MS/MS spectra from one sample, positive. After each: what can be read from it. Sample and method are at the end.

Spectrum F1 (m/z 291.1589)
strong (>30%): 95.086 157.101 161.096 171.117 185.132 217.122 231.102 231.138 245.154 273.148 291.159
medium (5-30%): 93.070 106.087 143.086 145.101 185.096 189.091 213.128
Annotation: Ion formula C17H23O4+; adduct and structure open. Eluted at 8.9 min.
Peaks:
- m/z 93.070 C7H9+
- m/z 95.086 C7H11+
- m/z 143.086 C11H11+
- m/z 145.101 C11H13+
- m/z 157.101 C12H13+
- m/z 161.096 C11H13O+
- m/z 171.117 C13H15+
- m/z 185.096 C13H13O+
- m/z 185.132 C14H17+
- m/z 189.091 C12H13O2+
- m/z 213.128 C15H17O+ (loss of C2H6O3)
- m/z 217.122 C14H17O2+ (loss of C3H6O2)
- m/z 231.102 C14H15O3+ (loss of C3H8O)
- m/z 245.154 C16H21O2+ (loss of CH2O2)
- m/z 273.148 C17H21O3+ (loss of H2O)
- m/z 291.159 C17H23O4+ precursor

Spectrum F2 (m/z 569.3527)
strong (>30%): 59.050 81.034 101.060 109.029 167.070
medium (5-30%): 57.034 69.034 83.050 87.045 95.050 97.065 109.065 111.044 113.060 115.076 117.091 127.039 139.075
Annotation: Likely formula C27H52O12 ([M+H]+, ion C27H53O12+). Eluted at 8.9 min.
Peaks:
- m/z 57.034 C3H5O+
- m/z 59.050 C3H7O+
- m/z 69.034 C4H5O+
- m/z 81.034 C5H5O+
- m/z 83.050 C5H7O+
- m/z 87.045 C4H7O2+
- m/z 95.050 C6H7O+
- m/z 97.065 C6H9O+
- m/z 101.060 C5H9O2+
- m/z 109.029 C6H5O2+
- m/z 109.065 C7H9O+
- m/z 111.044 C6H7O2+
- m/z 113.060 C6H9O2+
- m/z 115.076 C6H11O2+
- m/z 117.091 C6H13O2+
- m/z 127.039 C6H7O3+
- m/z 139.075 C8H11O2+
- m/z 167.070 C9H11O3+

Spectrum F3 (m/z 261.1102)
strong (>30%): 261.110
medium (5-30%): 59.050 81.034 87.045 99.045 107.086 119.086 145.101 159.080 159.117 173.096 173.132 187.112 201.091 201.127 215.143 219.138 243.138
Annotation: Best ion formula, uncertain: C13H18NaO4+. This spectrum alone may not be enough to confirm it. Eluted at 9.0 min.
Peaks:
- m/z 59.050 C3H7O+
- m/z 81.034 C5H5O+
- m/z 87.045 C4H7O2+
- m/z 99.045 C5H7O2+
- m/z 107.086 C8H11+
- m/z 119.086 C9H11+
- m/z 145.101 C11H13+
- m/z 159.080 C11H11O+
- m/z 159.117 C12H15+
- m/z 173.096 C12H13O+ (loss of CH5NaO3)
- m/z 187.112 C13H15O+ (loss of H3NaO3)
- m/z 201.091 C13H13O2+ (loss of H5NaO2)
- m/z 261.110 C13H18NaO4+ precursor

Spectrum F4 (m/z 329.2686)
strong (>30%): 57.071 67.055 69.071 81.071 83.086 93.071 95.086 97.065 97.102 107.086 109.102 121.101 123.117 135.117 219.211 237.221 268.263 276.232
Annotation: Likely formula C19H36O4 ([M+H]+, ion C19H37O4+). Class: Glycerolipids. Eluted at 9.0 min.
Peaks:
- m/z 57.071 C4H9+
- m/z 67.055 C5H7+
- m/z 69.071 C5H9+
- m/z 81.071 C6H9+
- m/z 83.086 C6H11+
- m/z 93.071 C7H9+
- m/z 95.086 C7H11+
- m/z 97.065 C6H9O+
- m/z 97.102 C7H13+
- m/z 107.086 C8H11+
- m/z 109.102 C8H13+
- m/z 123.117 C9H15+
- m/z 135.117 C10H15+
- m/z 219.211 C16H27+

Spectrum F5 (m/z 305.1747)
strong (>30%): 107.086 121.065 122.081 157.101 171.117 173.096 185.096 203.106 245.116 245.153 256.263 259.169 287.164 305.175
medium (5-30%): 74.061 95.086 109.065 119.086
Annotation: Ion formula C18H25O4+; adduct and structure open. Eluted at 9.0 min.
Peaks:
- m/z 95.086 C7H11+
- m/z 107.086 C8H11+
- m/z 109.065 C7H9O+
- m/z 119.086 C9H11+
- m/z 121.065 C8H9O+
- m/z 157.101 C12H13+
- m/z 171.117 C13H15+
- m/z 173.096 C12H13O+
- m/z 185.096 C13H13O+
- m/z 203.106 C13H15O2+
- m/z 259.169 C17H23O2+ (loss of CH2O2)
- m/z 287.164 C18H23O3+ (loss of H2O)
- m/z 305.175 C18H25O4+ precursor

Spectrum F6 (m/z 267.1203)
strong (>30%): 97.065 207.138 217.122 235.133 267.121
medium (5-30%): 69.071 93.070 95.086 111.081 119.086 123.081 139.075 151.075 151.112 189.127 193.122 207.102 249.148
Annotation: Best ion formula, uncertain: C12H20NaO5+. Eluted at 9.1 min.
Peaks:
- m/z 69.071 C5H9+
- m/z 93.070 C7H9+
- m/z 95.086 C7H11+
- m/z 97.065 C6H9O+
- m/z 111.081 C7H11O+
- m/z 119.086 C9H11+
- m/z 139.075 C8H11O2+
- m/z 151.075 C9H11O2+
- m/z 151.112 C10H15O+
- m/z 193.122 C12H17O2+ (loss of H3NaO3)
- m/z 207.102 C12H15O3+ (loss of H5NaO2)
- m/z 267.121 C12H20NaO5+ precursor

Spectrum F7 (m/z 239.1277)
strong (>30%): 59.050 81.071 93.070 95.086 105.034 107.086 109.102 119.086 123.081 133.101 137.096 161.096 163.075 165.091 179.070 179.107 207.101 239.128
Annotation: Likely formula C13H18O4 ([M+H]+, ion C13H19O4+). Eluted at 9.1 min.
Peaks:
- m/z 59.050 C3H7O+
- m/z 81.071 C6H9+
- m/z 93.070 C7H9+
- m/z 95.086 C7H11+
- m/z 105.034 C7H5O+
- m/z 107.086 C8H11+
- m/z 109.102 C8H13+
- m/z 119.086 C9H11+
- m/z 137.096 C9H13O+
- m/z 161.096 C11H13O+ (loss of C2H6O3)
- m/z 163.075 C10H11O2+ (loss of C3H8O2)
- m/z 165.091 C10H13O2+ (loss of C3H6O2)
- m/z 179.070 C10H11O3+ (loss of C3H8O)
- m/z 179.107 C11H15O2+ (loss of C2H4O2)
- m/z 239.128 C13H19O4+ precursor

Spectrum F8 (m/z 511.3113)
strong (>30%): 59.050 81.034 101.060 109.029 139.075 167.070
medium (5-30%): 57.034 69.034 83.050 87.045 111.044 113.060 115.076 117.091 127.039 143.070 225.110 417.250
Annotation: Best ion formula, uncertain: C24H47O11+. Eluted at 9.1 min.
Peaks:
- m/z 57.034 C3H5O+
- m/z 59.050 C3H7O+
- m/z 69.034 C4H5O+
- m/z 81.034 C5H5O+
- m/z 83.050 C5H7O+
- m/z 87.045 C4H7O2+
- m/z 101.060 C5H9O2+
- m/z 109.029 C6H5O2+
- m/z 111.044 C6H7O2+
- m/z 113.060 C6H9O2+
- m/z 115.076 C6H11O2+
- m/z 117.091 C6H13O2+
- m/z 127.039 C6H7O3+
- m/z 139.075 C8H11O2+
- m/z 143.070 C7H11O3+
- m/z 167.070 C9H11O3+
- m/z 417.250 C21H37O8+ (loss of C3H10O3)

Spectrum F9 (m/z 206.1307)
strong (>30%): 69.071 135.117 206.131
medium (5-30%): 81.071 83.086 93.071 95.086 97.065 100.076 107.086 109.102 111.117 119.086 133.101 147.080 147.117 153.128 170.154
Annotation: Losses from the precursor: HCl to 170.154. By mass alone: 153.128 C10H17O+, 147.117 C11H15+, 135.117 C10H15+, 119.086 C9H11+, 111.117 C8H15+, 109.102 C8H13+, 107.086 C8H11+, 100.076 C5H10NO+, 97.065 C6H9O+, 95.086 C7H11+, 93.071 C7H9+, 83.086 C6H11+, 81.071 C6H9+. Eluted at 9.1 min.

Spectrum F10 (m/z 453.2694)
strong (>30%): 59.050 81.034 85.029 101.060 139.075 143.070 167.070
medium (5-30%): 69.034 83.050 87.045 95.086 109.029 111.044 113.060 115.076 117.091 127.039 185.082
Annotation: Likely formula C21H40O10 ([M+H]+, ion C21H41O10+). Eluted at 9.2 min.
Peaks:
- m/z 59.050 C3H7O+
- m/z 69.034 C4H5O+
- m/z 81.034 C5H5O+
- m/z 83.050 C5H7O+
- m/z 85.029 C4H5O2+
- m/z 87.045 C4H7O2+
- m/z 95.086 C7H11+
- m/z 101.060 C5H9O2+
- m/z 109.029 C6H5O2+
- m/z 111.044 C6H7O2+
- m/z 113.060 C6H9O2+
- m/z 115.076 C6H11O2+
- m/z 117.091 C6H13O2+
- m/z 127.039 C6H7O3+
- m/z 139.075 C8H11O2+
- m/z 143.070 C7H11O3+
- m/z 167.070 C9H11O3+
- m/z 185.082 C9H13O4+

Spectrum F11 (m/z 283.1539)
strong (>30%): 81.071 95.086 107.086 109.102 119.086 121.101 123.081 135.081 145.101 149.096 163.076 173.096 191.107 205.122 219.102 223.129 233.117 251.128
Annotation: Likely formula C15H22O5 ([M+H]+, ion C15H23O5+). Eluted at 9.3 min.
Peaks:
- m/z 81.071 C6H9+
- m/z 95.086 C7H11+
- m/z 107.086 C8H11+
- m/z 109.102 C8H13+
- m/z 119.086 C9H11+
- m/z 135.081 C9H11O+
- m/z 145.101 C11H13+
- m/z 149.096 C10H13O+
- m/z 163.076 C10H11O2+
- m/z 173.096 C12H13O+
- m/z 191.107 C12H15O2+ (loss of C3H8O3)
- m/z 205.122 C13H17O2+ (loss of C2H6O3)
- m/z 219.102 C13H15O3+ (loss of C2H8O2)
- m/z 233.117 C14H17O3+ (loss of CH6O2)
- m/z 251.128 C14H19O4+ (loss of CH4O)

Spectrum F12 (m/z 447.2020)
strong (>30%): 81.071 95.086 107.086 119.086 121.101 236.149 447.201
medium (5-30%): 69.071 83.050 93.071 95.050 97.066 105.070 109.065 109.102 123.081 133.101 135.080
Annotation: Ion formula C24H31O8+; adduct and structure open. Eluted at 9.3 min.
Peaks:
- m/z 69.071 C5H9+
- m/z 81.071 C6H9+
- m/z 83.050 C5H7O+
- m/z 93.071 C7H9+
- m/z 95.050 C6H7O+
- m/z 95.086 C7H11+
- m/z 97.066 C6H9O+
- m/z 105.070 C8H9+
- m/z 107.086 C8H11+
- m/z 109.065 C7H9O+
- m/z 109.102 C8H13+
- m/z 119.086 C9H11+
- m/z 135.080 C9H11O+
- m/z 447.201 C24H31O8+ precursor

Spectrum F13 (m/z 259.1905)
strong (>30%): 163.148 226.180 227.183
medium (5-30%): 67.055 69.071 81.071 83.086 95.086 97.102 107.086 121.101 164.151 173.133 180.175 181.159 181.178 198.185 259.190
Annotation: Likely formula C14H26O4 ([M+H]+, ion C14H27O4+). Eluted at 9.4 min.

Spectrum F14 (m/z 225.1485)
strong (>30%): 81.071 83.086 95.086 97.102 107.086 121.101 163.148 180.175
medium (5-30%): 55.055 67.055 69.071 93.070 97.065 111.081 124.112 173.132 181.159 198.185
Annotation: Ion formula C13H21O3+; adduct and structure open. Eluted at 9.4 min.
Peaks:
- m/z 55.055 C4H7+
- m/z 67.055 C5H7+
- m/z 69.071 C5H9+
- m/z 81.071 C6H9+
- m/z 83.086 C6H11+
- m/z 93.070 C7H9+
- m/z 95.086 C7H11+
- m/z 97.065 C6H9O+
- m/z 97.102 C7H13+
- m/z 107.086 C8H11+
- m/z 111.081 C7H11O+
- m/z 163.148 C12H19+ (loss of CH2O3)
- m/z 181.159 C12H21O+ (loss of CO2)

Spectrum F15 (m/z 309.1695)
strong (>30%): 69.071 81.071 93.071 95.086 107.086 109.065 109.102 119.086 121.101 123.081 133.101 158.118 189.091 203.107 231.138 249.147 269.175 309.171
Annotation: Ion formula C17H25O5+; adduct and structure open. This scan alone may not settle the call. Eluted at 9.4 min.
Peaks:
- m/z 69.071 C5H9+
- m/z 81.071 C6H9+
- m/z 93.071 C7H9+
- m/z 95.086 C7H11+
- m/z 107.086 C8H11+
- m/z 109.065 C7H9O+
- m/z 109.102 C8H13+
- m/z 119.086 C9H11+
- m/z 189.091 C12H13O2+
- m/z 203.107 C13H15O2+
- m/z 231.138 C15H19O2+ (loss of C2H6O3)
- m/z 309.171 C17H25O5+ precursor

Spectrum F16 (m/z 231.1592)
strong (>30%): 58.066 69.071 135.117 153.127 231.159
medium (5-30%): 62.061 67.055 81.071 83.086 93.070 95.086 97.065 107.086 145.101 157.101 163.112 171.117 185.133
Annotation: Ion formula C12H23O4+; adduct and structure open. Eluted at 9.4 min.
Peaks:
- m/z 67.055 C5H7+
- m/z 69.071 C5H9+
- m/z 81.071 C6H9+
- m/z 83.086 C6H11+
- m/z 93.070 C7H9+
- m/z 95.086 C7H11+
- m/z 97.065 C6H9O+
- m/z 107.086 C8H11+
- m/z 135.117 C10H15+ (loss of C2H8O4)
- m/z 145.101 C11H13+ (loss of CH10O4)
- m/z 153.127 C10H17O+ (loss of C2H6O3)
- m/z 163.112 C11H15O+ (loss of CH8O3)
- m/z 231.159 C12H23O4+ precursor

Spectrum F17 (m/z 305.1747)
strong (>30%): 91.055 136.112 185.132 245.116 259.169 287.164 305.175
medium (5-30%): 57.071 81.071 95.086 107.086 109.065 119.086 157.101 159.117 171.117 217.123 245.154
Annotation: Likely formula C18H24O4 ([M+H]+, ion C18H25O4+). Eluted at 9.4 min.
Peaks:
- m/z 57.071 C4H9+
- m/z 81.071 C6H9+
- m/z 91.055 C7H7+
- m/z 95.086 C7H11+
- m/z 107.086 C8H11+
- m/z 109.065 C7H9O+
- m/z 119.086 C9H11+
- m/z 157.101 C12H13+
- m/z 159.117 C12H15+
- m/z 171.117 C13H15+
- m/z 185.132 C14H17+
- m/z 217.123 C14H17O2+ (loss of C4H8O2)
- m/z 245.154 C16H21O2+ (loss of C2H4O2)
- m/z 259.169 C17H23O2+ (loss of CH2O2)
- m/z 287.164 C18H23O3+ (loss of H2O)
- m/z 305.175 C18H25O4+ precursor

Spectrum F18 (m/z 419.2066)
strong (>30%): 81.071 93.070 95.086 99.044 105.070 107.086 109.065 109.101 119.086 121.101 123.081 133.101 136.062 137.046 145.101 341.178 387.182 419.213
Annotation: Ion formula C23H31O7+; adduct and structure open. Eluted at 9.5 min.
Peaks:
- m/z 81.071 C6H9+
- m/z 93.070 C7H9+
- m/z 95.086 C7H11+
- m/z 99.044 C5H7O2+
- m/z 105.070 C8H9+
- m/z 107.086 C8H11+
- m/z 109.065 C7H9O+
- m/z 109.101 C8H13+
- m/z 119.086 C9H11+
- m/z 145.101 C11H13+
- m/z 387.182 C22H27O6+ (loss of CH4O)
- m/z 419.213 C23H31O7+ precursor

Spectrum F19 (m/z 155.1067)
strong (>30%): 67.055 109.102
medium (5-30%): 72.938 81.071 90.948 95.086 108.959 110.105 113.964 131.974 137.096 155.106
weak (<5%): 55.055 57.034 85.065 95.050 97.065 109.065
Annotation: Likely formula C9H14O2 ([M+H]+, ion C9H15O2+). Eluted at 9.5 min.
Peaks:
- m/z 67.055 C5H7+ (loss of C4H8O2)
- m/z 81.071 C6H9+ (loss of C3H6O2)
- m/z 95.086 C7H11+ (loss of C2H4O2)
- m/z 109.102 C8H13+ (loss of CH2O2)
- m/z 137.096 C9H13O+ (loss of H2O)
- m/z 155.106 C9H15O2+ precursor

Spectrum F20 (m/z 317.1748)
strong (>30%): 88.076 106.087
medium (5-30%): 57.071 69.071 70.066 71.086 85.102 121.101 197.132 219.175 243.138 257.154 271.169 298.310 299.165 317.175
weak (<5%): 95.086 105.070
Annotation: By mass alone: 106.087 C4H12NO2+, 88.076 C4H10NO+, 85.102 C6H13+, 71.086 C5H11+, 70.066 C4H8N+, 69.071 C5H9+. Often a marker: 70.066 (proline immonium); isomers are possible. Eluted at 9.6 min.

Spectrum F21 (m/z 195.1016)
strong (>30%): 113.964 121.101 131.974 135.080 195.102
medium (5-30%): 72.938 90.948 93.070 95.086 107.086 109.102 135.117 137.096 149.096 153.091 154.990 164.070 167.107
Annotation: Likely formula C11H14O3 ([M+H]+, ion C11H15O3+). Eluted at 9.6 min.
Peaks:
- m/z 93.070 C7H9+
- m/z 95.086 C7H11+
- m/z 107.086 C8H11+ (loss of C3H4O3)
- m/z 109.102 C8H13+ (loss of C3H2O3)
- m/z 135.080 C9H11O+ (loss of C2H4O2)
- m/z 137.096 C9H13O+ (loss of C2H2O2)
- m/z 149.096 C10H13O+ (loss of CH2O2)
- m/z 153.091 C9H13O2+ (loss of C2H2O)
- m/z 167.107 C10H15O2+ (loss of CO)
- m/z 195.102 C11H15O3+ precursor

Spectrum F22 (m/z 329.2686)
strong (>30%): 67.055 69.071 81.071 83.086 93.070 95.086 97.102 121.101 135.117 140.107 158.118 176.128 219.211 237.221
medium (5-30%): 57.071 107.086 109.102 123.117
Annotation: Ion formula C19H37O4+; adduct and structure open. Class: Glycerolipids. Eluted at 9.6 min.
Peaks:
- m/z 57.071 C4H9+
- m/z 67.055 C5H7+
- m/z 69.071 C5H9+
- m/z 81.071 C6H9+
- m/z 83.086 C6H11+
- m/z 93.070 C7H9+
- m/z 95.086 C7H11+
- m/z 97.102 C7H13+
- m/z 107.086 C8H11+
- m/z 109.102 C8H13+
- m/z 123.117 C9H15+
- m/z 135.117 C10H15+
- m/z 219.211 C16H27+
- m/z 237.221 C16H29O+ (loss of C3H8O3)

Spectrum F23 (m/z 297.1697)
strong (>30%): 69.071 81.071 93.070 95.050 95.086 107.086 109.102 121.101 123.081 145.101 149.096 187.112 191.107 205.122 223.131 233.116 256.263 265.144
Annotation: Likely formula C16H24O5 ([M+H]+, ion C16H25O5+). Eluted at 9.6 min.
Peaks:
- m/z 69.071 C5H9+
- m/z 81.071 C6H9+
- m/z 93.070 C7H9+
- m/z 95.050 C6H7O+
- m/z 95.086 C7H11+
- m/z 107.086 C8H11+
- m/z 109.102 C8H13+
- m/z 145.101 C11H13+
- m/z 149.096 C10H13O+
- m/z 187.112 C13H15O+
- m/z 191.107 C12H15O2+
- m/z 205.122 C13H17O2+ (loss of C3H8O3)
- m/z 265.144 C15H21O4+ (loss of CH4O)

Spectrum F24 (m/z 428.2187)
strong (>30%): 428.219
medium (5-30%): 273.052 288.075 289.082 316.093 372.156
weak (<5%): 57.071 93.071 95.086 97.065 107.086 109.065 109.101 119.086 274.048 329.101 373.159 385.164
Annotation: Losses from the precursor: C4H8 to 372.156. By mass alone: 119.086 C9H11+, 109.101 C8H13+, 109.065 C7H9O+, 107.086 C8H11+, 95.086 C7H11+. Formula candidates: C23H30N3O5+ 0.28. Eluted at 9.7 min.

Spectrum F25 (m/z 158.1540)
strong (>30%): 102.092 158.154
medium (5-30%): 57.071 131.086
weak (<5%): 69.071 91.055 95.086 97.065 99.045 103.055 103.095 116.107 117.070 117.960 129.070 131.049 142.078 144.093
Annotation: Likely formula C9H19NO ([M+H]+, ion C9H20NO+). This scan alone may not settle the call. Eluted at 9.7 min.
Peaks:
- m/z 57.071 C4H9+
- m/z 69.071 C5H9+ (loss of C4H11NO)
- m/z 95.086 C7H11+ (loss of C2H9NO)
- m/z 102.092 C5H12NO+ (loss of C4H8)
- m/z 158.154 C9H20NO+ precursor

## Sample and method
Listed for the study as a whole: Synechococcus, environmental samples
Mass spectrometer: Q Exactive
Sample metadata: method: Pos mode, MS2
Title: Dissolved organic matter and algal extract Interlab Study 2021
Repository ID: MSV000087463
